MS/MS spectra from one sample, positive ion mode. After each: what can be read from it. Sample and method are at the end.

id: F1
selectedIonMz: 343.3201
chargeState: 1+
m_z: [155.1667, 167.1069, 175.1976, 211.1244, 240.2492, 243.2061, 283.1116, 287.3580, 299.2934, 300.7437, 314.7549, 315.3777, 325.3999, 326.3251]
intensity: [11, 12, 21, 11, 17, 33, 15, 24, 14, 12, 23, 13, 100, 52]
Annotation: Best ion formula, uncertain: C21H43O3+. Much of the strong signal is not assigned to this ion. Eluted at 29.8 min.

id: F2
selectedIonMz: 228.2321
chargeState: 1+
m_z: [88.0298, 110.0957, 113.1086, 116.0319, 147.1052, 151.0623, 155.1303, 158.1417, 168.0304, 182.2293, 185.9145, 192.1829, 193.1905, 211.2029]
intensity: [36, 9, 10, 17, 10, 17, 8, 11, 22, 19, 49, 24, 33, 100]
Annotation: Best ion formula, uncertain: C14H30NO+. A better scan would help confirm this. Eluted at 29.9 min.

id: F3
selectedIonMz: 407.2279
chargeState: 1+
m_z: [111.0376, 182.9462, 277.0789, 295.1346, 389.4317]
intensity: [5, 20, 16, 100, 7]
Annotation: The ion is C20H39O4S2+. A better scan would help confirm this. Much of the strong signal is not assigned to this ion. Eluted at 30.0 min.

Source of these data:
Organism: Homo sapiens
Acquired on: LTQ Orbitrap Velos
Study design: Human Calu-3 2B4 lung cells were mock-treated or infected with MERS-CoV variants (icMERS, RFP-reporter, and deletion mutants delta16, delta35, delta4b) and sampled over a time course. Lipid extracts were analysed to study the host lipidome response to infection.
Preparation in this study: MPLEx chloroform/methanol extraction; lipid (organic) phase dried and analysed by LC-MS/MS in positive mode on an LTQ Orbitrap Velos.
Treatment: MERS-CoV delta4b mutant infection
Time: 7 hours
Material: Calu-3 2B4 cells
Method: lipidomics, positive mode
Title: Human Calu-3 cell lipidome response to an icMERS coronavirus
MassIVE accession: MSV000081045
